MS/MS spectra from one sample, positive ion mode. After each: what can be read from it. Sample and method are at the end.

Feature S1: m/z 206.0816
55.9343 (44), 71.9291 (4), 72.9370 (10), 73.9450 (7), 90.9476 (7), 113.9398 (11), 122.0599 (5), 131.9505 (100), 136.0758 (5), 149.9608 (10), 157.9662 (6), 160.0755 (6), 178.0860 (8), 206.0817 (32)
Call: Tentative composition C11H12NO3+. This scan alone may not settle the call. Some main peaks are unassigned, so the spectrum may be mixed. tR 2.7 min.

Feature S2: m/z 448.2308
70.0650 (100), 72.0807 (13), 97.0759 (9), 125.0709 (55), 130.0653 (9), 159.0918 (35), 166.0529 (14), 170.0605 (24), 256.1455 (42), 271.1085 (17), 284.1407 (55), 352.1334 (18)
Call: Small ions: 159.0918 C10H11N2+, 130.0653 C9H8N+, 125.0709 C6H9N2O+, 97.0759 C5H9N2+, 72.0807 C4H10N+, 70.0650 C4H8N+. Commonly read as 159.0918 (tryptophan immonium), 70.0650 (proline immonium), though other structures fit. tR 2.7 min.

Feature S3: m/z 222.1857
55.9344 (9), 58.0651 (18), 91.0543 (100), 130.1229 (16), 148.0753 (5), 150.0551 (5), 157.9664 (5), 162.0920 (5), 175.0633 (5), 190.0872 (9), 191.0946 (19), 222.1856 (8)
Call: Ion C14H24NO+, likely [M]+ of C14H24NO; structure open. This scan alone may not settle the call. (p = 0.75). tR 2.7 min.
Possible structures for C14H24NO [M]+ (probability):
0.17 C[N+](C)(CCCCCO)Cc1ccccc1 (in silico)
0.83 not listed
Peak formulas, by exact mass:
m/z 58.0651 C3H8N+
m/z 91.0543 C7H7+
m/z 130.1229 C7H16NO+
m/z 222.1856 C14H24NO+ (precursor)

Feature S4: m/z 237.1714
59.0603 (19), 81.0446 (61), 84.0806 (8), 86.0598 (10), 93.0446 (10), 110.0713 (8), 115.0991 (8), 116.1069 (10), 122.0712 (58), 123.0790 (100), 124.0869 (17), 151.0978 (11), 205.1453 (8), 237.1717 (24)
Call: Ranked ion formulas (unconfirmed): C12H21N4O+, score 0.70. Assuming C12H21N4O+: fragment formulas: 205.1453 C11H17N4+, 151.0978 C7H11N4+, 124.0869 C6H10N3+, 122.0712 C6H8N3+, 116.1069 C6H14NO+, 110.0713 C5H8N3+, 93.0446 C5H5N2+, 86.0598 C4H8NO+, 84.0806 C5H10N+, 81.0446 C4H5N2+, 59.0603 C2H7N2+. tR 2.7 min.

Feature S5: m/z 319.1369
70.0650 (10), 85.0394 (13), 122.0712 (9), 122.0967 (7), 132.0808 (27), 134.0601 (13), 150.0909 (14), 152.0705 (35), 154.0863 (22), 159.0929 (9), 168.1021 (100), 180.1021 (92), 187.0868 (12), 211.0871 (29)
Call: Small ions: 168.1021 C9H14NO2+, 154.0863 C8H12NO2+, 152.0705 C8H10NO2+, 132.0808 C9H10N+, 122.0967 C8H12N+, 122.0712 C6H8N3+, 85.0394 C3H5N2O+, 70.0650 C4H8N+. tR 2.8 min.

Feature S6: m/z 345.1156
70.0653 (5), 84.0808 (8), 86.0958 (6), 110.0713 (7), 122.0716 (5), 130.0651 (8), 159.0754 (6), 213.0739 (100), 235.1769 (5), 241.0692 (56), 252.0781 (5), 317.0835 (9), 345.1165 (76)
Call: Losses from the precursor: C5H8O4 to 213.0739. Small ions: 130.0651 C9H8N+, 122.0716 C6H8N3+, 110.0713 C5H8N3+, 86.0958 C5H12N+, 84.0808 C5H10N+, 70.0653 C4H8N+. tR 2.8 min.

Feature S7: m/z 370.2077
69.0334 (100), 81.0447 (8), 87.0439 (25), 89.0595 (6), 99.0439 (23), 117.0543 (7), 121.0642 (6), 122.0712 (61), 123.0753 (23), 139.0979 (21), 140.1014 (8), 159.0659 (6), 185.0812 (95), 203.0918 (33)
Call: Small ions: 139.0979 C6H11N4+, 122.0712 C6H8N3+, 117.0543 C5H9O3+, 99.0439 C5H7O2+, 89.0595 C4H9O2+, 87.0439 C4H7O2+, 81.0447 C4H5N2+, 69.0334 C4H5O+. tR 2.6 min.

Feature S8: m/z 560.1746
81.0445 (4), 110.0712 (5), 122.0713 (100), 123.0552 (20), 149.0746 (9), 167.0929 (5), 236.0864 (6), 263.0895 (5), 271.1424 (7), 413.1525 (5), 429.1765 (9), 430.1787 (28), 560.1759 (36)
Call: Small ions: 123.0552 C6H7N2O+, 122.0713 C6H8N3+. tR 2.7 min.

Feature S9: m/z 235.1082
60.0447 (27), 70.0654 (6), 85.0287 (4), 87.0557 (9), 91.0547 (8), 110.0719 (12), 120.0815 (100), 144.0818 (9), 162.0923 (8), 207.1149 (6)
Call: Ion C12H15N2O3+, likely [M+H]+ of C12H14N2O3; structure open. (p = 0.84). tR 2.7 min.
Possible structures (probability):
0.26 CYCLO(-PHE-SER), O=C1NC(Cc2ccccc2)C(=O)NC1CO as [M+H]+
0.06 Ser-phe, NC(CO)C(=O)NC(Cc1ccccc1)C(=O)O as [M+H-H2O]+
0.68 not listed
Peak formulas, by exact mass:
m/z 60.0447 C2H6NO+
m/z 70.0654 C4H8N+
m/z 85.0287 C4H5O2+
m/z 87.0557 C3H7N2O+
m/z 91.0547 C7H7+
m/z 120.0815 C8H10N+
m/z 144.0818 C10H10N+
m/z 162.0923 C10H12NO+

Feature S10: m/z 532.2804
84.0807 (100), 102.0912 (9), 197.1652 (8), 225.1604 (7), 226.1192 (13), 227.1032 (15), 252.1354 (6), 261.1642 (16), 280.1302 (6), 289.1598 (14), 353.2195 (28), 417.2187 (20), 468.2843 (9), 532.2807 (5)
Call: Small ions: 102.0912 C5H12NO+, 84.0807 C5H10N+. Commonly read as 84.0807 (lysine or pipecolate immonium), though other structures fit. tR 2.7 min.

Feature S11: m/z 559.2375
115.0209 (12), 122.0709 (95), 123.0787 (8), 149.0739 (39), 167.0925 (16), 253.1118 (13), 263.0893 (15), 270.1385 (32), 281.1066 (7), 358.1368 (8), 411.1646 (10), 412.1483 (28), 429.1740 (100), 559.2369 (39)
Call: Ion C23H39N6O6S2+, likely [M+H]+ of C23H38N6O6S2; structure open. (p = 0.83). tR 2.7 min.
Possible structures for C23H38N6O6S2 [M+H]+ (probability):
0.10 CC(=C(CCO)SSCCNC(=O)CCNC(=O)C(O)C(C)(C)CO)N(C=O)Cc1cnc(C)nc1N (in silico)
0.90 not listed
Peak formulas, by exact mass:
m/z 115.0209 C5H7OS+
m/z 122.0709 C6H8N3+
m/z 149.0739 C5H13N2OS+
m/z 167.0925 C7H11N4O+
m/z 253.1118 C11H17N4OS+
m/z 270.1385 C11H20N5OS+
m/z 358.1368 C14H24N5O2S2+
m/z 412.1483 C17H26N5O3S2+
m/z 429.1740 C17H29N6O3S2+
m/z 559.2369 C23H39N6O6S2+ (precursor)

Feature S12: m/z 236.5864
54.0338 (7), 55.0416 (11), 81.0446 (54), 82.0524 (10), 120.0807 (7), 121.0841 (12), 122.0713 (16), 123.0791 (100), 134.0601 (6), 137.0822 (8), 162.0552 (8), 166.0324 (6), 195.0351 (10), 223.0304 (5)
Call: Unassigned. tR 2.6 min.

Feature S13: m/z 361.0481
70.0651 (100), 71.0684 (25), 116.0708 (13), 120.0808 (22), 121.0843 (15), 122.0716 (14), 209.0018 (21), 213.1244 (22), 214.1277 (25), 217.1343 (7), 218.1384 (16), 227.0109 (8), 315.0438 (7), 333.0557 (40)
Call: Small ions: 122.0716 C6H8N3+, 120.0808 C8H10N+, 116.0708 C5H10NO2+, 70.0651 C4H8N+. Commonly read as 120.0808 (phenylalanine immonium), 70.0651 (proline immonium), though other structures fit. tR 2.8 min.

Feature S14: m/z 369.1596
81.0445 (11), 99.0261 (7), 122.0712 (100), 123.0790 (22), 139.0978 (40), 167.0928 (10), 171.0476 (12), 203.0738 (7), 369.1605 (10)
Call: Small ions: 167.0928 C7H11N4O+, 139.0978 C6H11N4+, 122.0712 C6H8N3+, 81.0445 C4H5N2+. Ranked ion formulas (unconfirmed): C16H25N4O4S+, score 0.39. tR 2.6 min.

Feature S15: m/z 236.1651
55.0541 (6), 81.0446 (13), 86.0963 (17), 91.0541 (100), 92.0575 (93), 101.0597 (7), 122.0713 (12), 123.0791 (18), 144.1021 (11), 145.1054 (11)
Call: Ion formula C14H22NO2+; adduct and structure open. tR 2.7 min.

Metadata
Organism: Burkholderia
Instrument: Orbitrap ID-X
Preparation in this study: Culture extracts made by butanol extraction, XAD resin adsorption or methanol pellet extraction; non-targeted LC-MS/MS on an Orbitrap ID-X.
Extract: butanol
Medium: M9
Method: Orbitrap ID-X LC-MS/MS
Data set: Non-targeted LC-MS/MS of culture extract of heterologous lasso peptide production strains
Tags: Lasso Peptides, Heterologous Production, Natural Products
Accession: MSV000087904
